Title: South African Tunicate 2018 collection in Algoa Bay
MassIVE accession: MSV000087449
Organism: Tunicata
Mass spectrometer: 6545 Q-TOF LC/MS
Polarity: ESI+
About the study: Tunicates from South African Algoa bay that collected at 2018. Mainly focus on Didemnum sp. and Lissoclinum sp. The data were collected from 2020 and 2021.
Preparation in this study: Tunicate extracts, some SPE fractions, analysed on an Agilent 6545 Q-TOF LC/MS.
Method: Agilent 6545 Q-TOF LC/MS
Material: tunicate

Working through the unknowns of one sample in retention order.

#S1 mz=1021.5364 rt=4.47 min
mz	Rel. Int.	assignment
79.0545	2.6
81.0700	3.1
91.0542	3.9
93.0699	2.2
95.0854	3.4
105.0700	2.3
117.0698	3.6
119.0856	5.1	C9H11+
120.9661	36.1
121.1012	2.8
131.0850	2.8
133.1008	3.6
145.1008	2.7
145.9967	3.4
164.0083	37.5	C2H8NNaO4P+
195.0025	3.6
359.2586	15.2
381.2399	32.1
399.2498	3.7
461.2079	2.9
479.2166	56.9
522.2586	100.0
What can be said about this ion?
Tentative composition C50H84N2NaO14P2+. This ion alone may not settle the call. Estimated probability 0.81.

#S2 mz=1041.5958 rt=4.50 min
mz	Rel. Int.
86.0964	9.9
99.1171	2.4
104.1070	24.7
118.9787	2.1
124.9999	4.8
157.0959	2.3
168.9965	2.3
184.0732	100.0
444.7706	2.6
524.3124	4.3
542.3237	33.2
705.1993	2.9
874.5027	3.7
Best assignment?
Fragments with one fitting formula: 104.1070 C5H14NO+, 86.0964 C5H12N+. Often a marker: 104.1070 (choline); isomers are possible. No confident formula. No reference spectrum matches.

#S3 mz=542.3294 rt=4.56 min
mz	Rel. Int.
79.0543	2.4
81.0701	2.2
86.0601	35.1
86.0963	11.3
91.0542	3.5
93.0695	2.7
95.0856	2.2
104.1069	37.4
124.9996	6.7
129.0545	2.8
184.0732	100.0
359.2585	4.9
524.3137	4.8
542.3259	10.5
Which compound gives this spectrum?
Fragments with one fitting formula: 104.1069 C5H14NO+, 86.0963 C5H12N+, 86.0601 C4H8NO+. Often a marker: 104.1069 (choline); isomers are possible. No confident formula. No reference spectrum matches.

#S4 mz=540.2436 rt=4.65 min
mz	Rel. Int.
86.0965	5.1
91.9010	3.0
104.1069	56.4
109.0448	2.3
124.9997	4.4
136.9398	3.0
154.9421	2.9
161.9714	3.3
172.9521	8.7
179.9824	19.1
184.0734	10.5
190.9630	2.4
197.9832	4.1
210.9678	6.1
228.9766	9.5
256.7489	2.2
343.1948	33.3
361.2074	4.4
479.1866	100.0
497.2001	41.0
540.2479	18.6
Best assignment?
Fragments with one fitting formula: 104.1069 C5H14NO+, 86.0965 C5H12N+. Often a marker: 104.1069 (choline); isomers are possible. No confident formula. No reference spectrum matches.

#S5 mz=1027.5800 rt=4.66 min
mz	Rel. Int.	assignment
79.0544	7.2	C6H7+
81.0702	11.2	C6H9+
91.0543	7.6	C7H7+
93.0699	9.8	C7H9+
95.0857	8.4	C7H11+
105.0697	6.9	C8H9+
107.0855	7.3	C8H11+
119.0855	8.9	C9H11+
120.9659	14.7
131.0856	5.9	C10H11+
133.1010	8.3	C10H13+
164.0082	17.8
203.1799	5.9	C15H23+
361.2738	54.2	C23H37O3+
384.2571	6.5
385.2740	100.0
481.2329	8.7
482.2337	11.0
483.2380	6.4
524.2743	17.8
525.2779	21.4
526.2838	15.6
Identity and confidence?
Tentatively the lipid LPE 21:5 (C26H44NO7P, [2M+H]+). This ion alone may not settle the call. Estimated probability 0.74.

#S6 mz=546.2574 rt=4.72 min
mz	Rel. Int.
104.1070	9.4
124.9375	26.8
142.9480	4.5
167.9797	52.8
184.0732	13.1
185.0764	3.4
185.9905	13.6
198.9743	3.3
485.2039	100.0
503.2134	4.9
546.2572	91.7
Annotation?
Fragments with one fitting formula: 104.1070 C5H14NO+. Formula candidates: C26H46NO5P2S+ 0.11. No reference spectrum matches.

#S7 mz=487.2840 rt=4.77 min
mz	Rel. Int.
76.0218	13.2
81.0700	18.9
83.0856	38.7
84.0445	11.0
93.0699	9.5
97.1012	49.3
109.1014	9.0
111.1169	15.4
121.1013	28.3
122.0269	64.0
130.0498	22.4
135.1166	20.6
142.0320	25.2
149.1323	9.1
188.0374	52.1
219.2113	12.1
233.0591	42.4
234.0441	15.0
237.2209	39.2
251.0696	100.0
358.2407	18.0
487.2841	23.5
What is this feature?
Neutral losses: C5H7NO3 to 358.2407. Formula candidates: C24H43N2O6S+ 0.61. If C24H43N2O6S+: fragment formulas: 358.2407 C19H36NO3S+, 237.2209 C16H29O+, 234.0441 C8H12NO5S+, 219.2113 C16H27+, 188.0374 C7H10NO3S+, 149.1323 C11H17+, 142.0320 C6H8NOS+, 135.1166 C10H15+, 130.0498 C5H8NO3+, 122.0269 C3H8NO2S+, 121.1013 C9H13+, 111.1169 C8H15+, 109.1014 C8H13+, 97.1012 C7H13+, 93.0699 C7H9+, 84.0445 C4H6NO+, 83.0856 C6H11+, 81.0700 C6H9+, 76.0218 C2H6NS+. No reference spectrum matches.

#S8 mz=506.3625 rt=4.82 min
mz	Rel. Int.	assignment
86.0964	10.8	C5H12N+
104.1069	100.0	C5H14NO+
124.9997	6.0	C2H6O4P+
184.0732	13.5	C5H15NO4P+
365.2946	2.4
506.3602	24.1	C26H53NO6P+ precursor
Annotation?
Probably LPC O-18:2, C26H52NO6P, as [M+H]+. Estimated probability 0.78.

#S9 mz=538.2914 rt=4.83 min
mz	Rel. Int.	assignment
79.0543	6.7	C6H7+
81.0699	8.1	C6H9+
91.0543	10.9	C7H7+
93.0700	9.1	C7H9+
95.0855	9.8	C7H11+
105.0698	7.8	C8H9+
107.0854	6.3	C8H11+
119.0856	14.5	C9H11+
120.9661	82.4
121.1009	6.0	C9H13+
129.0545	8.1	C6H9O3+
133.1012	7.7	C10H13+
157.1010	4.9	C12H13+
164.0083	90.4	C2H8NNaO4P+
195.0027	6.0	C3H9NaO6P+
217.1951	4.8	C16H25+
375.2897	25.0	C24H39O3+
397.2710	47.9	C24H38NaO3+
449.1965	7.4
492.2383	6.2
495.2480	100.0	C24H41NaO7P+ loss of C2H5N
538.2891	48.0	C26H46NNaO7P+ precursor
What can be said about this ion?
Tentatively the lipid LPE 21:4 (C26H46NO7P, [M+Na]+). Estimated probability 0.83.

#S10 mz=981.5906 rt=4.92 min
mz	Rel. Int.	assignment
81.0699	3.1
95.0857	3.6
97.1015	4.8	C7H13+
109.1014	3.1
120.9662	37.2
134.0086	3.2
164.0082	40.0	C2H8NNaO4P+
202.9183	3.0
339.2896	49.6
361.2720	7.6
415.2838	3.1
459.2484	55.2
502.2903	100.0
Identity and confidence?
[2M+Na]+ of C23H46NO7P; a weak lead is CCCCCCCCC=CCCCCCCCC(=O)OCC(CO)OP(=O)(O)OCCN or something close to it. This ion alone may not settle the call. Estimated probability 0.51.

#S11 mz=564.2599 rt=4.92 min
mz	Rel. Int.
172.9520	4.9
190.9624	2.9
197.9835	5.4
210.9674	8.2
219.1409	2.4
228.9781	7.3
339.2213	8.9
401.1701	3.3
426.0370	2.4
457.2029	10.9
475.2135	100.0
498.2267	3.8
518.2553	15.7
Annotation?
Neutral losses: CH2O2 to 518.2553. Formula candidates: C27H43NNaO8S+ 0.08. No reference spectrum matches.

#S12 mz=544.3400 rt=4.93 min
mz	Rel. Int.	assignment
81.0701	5.6	C6H9+
83.0857	6.0	C6H11+
86.0965	28.9	C5H12N+
93.0700	2.6
95.0854	8.4	C7H11+
97.1012	4.1	C7H13+
104.1069	2.3
107.0855	3.5
109.1011	5.7	C8H13+
121.1011	4.1	C9H13+
135.0807	2.4
135.1167	4.0	C10H15+
146.9817	100.0	C2H5NaO4P+
177.1270	2.5
179.1432	2.5
329.2492	3.1
339.2894	37.8	C21H39O3+
347.2575	3.5
385.2733	3.5
403.2842	18.1
485.2639	60.4	C23H43NaO7P+ loss of C3H9N
544.3360	35.3	C26H52NNaO7P+ precursor
Best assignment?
Probably LPC 18:1, C26H52NO7P, as [M+Na]+. Estimated probability 0.87.

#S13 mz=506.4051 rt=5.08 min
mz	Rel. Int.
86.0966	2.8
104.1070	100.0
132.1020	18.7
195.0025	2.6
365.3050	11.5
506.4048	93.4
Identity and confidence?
Fragments with one fitting formula: 104.1070 C5H14NO+. Often a marker: 104.1070 (choline); isomers are possible. Formula candidates: C27H56NO7+ 0.61. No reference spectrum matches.

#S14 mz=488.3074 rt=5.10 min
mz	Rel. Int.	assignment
89.0596	10.0
119.0853	7.7	C9H11+
120.9659	5.6
121.0647	6.6	C8H9O+
133.0857	7.4
135.0804	4.9	C9H11O+
145.9978	4.6	C2H6NNaO3P+
148.8364	2.1
161.1322	11.4	C12H17+
165.0905	4.6	C10H13O2+
233.1899	3.0
277.2169	5.2
318.2241	2.4
323.1848	2.5
359.2055	6.8
365.3027	14.6	C21H42NaO3+
427.2589	26.1	C21H41NaO5P+ loss of C2H7NO
445.2688	100.0	C21H43NaO6P+ loss of C2H5N
471.3309	6.0
488.3111	25.0	C23H48NNaO6P+ precursor
What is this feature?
Likely formula C23H48NO6P ([M+Na]+, ion C23H48NNaO6P+). Estimated probability 0.84.

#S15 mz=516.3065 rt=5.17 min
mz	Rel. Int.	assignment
81.0698	7.0	C6H9+
83.0856	8.4	C6H11+
95.0856	13.9	C7H11+
97.1014	10.3	C7H13+
107.0857	4.7	C8H11+
109.1011	7.7	C8H13+
111.1178	5.4	C8H15+
120.9660	99.7
135.1167	9.4	C10H15+
145.9980	6.2	C2H6NNaO3P+
164.0082	100.0	C2H8NNaO4P+
190.8157	4.6
190.9279	4.6
195.0023	7.4	C3H9NaO6P+
279.2686	4.5	C19H35O+
353.3045	82.2
375.2882	13.6	C22H40NaO3+
382.8237	6.4
451.4460	5.4
471.9122	6.1
473.2637	87.6	C22H43NaO7P+ loss of C2H5N
516.3055	47.4	C24H48NNaO7P+ precursor
Identity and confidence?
[M+Na]+ of C24H48NO7P; a weak lead is CCCCCCCCC=CCCCCCCCC(=O)OCC(COP(=O)(O)OCCN)OC or something close to it. Estimated probability 0.53.
